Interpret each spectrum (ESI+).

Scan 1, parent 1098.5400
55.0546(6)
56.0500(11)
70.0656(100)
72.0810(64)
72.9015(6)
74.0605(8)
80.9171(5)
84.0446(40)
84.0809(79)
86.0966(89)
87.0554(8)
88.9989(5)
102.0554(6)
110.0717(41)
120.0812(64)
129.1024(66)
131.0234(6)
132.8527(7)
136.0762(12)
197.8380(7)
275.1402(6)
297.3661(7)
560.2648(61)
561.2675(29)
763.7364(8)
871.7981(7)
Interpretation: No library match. No formula scored well. By mass alone: 136.0762 C8H10NO+, 120.0812 C8H10N+, 102.0554 C4H8NO2+, 87.0554 C3H7N2O+, 86.0966 C5H12N+, 84.0809 C5H10N+, 84.0446 C4H6NO+, 74.0605 C3H8NO+, 72.0810 C4H10N+, 70.0656 C4H8N+, 56.0500 C3H6N+, 55.0546 C4H7+. It comes off at 4.6 min.

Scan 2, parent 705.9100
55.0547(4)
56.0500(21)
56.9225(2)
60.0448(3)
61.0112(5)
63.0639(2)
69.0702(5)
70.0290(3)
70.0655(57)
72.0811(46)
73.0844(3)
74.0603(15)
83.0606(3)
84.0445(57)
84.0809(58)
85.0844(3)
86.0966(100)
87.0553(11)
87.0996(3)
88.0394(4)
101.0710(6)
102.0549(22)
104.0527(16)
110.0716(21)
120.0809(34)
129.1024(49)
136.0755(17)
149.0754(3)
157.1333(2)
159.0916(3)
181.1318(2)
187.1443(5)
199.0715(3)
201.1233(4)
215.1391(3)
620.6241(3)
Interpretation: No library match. No formula scored well. By mass alone: 120.0809 C8H10N+, 110.0716 C5H8N3+, 102.0549 C4H8NO2+, 101.0710 C4H9N2O+, 87.0553 C3H7N2O+, 86.0966 C5H12N+, 84.0809 C5H10N+, 84.0445 C4H6NO+, 74.0603 C3H8NO+, 72.0811 C4H10N+, 70.0655 C4H8N+, 69.0702 C5H9+, 56.0500 C3H6N+. It comes off at 4.3 min.

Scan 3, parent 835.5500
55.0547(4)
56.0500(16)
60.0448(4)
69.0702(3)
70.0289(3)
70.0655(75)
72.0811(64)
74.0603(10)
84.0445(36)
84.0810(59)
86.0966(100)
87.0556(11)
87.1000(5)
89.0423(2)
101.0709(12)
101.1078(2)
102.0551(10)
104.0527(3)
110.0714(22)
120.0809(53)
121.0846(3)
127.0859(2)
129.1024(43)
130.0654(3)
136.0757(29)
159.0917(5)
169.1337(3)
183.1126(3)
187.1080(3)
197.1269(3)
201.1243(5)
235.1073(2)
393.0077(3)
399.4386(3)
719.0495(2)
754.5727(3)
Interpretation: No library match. No formula scored well. By mass alone: 159.0917 C10H11N2+, 120.0809 C8H10N+, 110.0714 C5H8N3+, 102.0551 C4H8NO2+, 101.0709 C4H9N2O+, 87.0556 C3H7N2O+, 86.0966 C5H12N+, 84.0810 C5H10N+, 84.0445 C4H6NO+, 74.0603 C3H8NO+, 72.0811 C4H10N+, 70.0655 C4H8N+, 56.0500 C3H6N+. It comes off at 4.5 min.

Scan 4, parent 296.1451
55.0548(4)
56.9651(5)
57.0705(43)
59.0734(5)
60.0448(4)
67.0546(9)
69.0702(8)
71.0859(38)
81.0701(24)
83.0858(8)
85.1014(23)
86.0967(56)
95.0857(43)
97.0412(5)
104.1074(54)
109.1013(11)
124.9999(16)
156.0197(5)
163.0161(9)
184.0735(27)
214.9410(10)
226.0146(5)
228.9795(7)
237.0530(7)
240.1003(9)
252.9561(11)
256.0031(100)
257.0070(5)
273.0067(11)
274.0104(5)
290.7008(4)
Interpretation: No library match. No formula scored well. By mass alone: 109.1013 C8H13+, 104.1074 C5H14NO+, 95.0857 C7H11+, 86.0967 C5H12N+, 85.1014 C6H13+, 83.0858 C6H11+, 81.0701 C6H9+, 71.0859 C5H11+, 69.0702 C5H9+, 67.0546 C5H7+, 57.0705 C4H9+. It comes off at 6.1 min.

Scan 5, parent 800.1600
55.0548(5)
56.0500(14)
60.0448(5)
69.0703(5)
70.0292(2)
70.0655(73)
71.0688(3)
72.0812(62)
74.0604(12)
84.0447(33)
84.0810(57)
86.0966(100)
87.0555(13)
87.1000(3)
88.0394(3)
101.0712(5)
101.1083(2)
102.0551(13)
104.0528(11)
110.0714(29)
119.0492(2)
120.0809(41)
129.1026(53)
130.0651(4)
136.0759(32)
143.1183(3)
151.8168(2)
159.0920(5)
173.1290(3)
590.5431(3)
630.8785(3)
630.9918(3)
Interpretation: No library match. No formula scored well. By mass alone: 136.0759 C8H10NO+, 120.0809 C8H10N+, 110.0714 C5H8N3+, 102.0551 C4H8NO2+, 101.0712 C4H9N2O+, 87.0555 C3H7N2O+, 86.0966 C5H12N+, 84.0810 C5H10N+, 84.0447 C4H6NO+, 74.0604 C3H8NO+, 72.0812 C4H10N+, 70.0655 C4H8N+, 56.0500 C3H6N+. It comes off at 4.7 min.

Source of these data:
Source: Mus musculus
Mass spectrometer: Q Exactive
Preparation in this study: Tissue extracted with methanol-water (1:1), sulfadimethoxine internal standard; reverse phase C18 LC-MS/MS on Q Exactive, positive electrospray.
Extract: methanol-water (1:1)
Method: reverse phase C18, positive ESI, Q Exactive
Material: duodenum
Project: ABX 3D Mouse Plates 1-16
Repository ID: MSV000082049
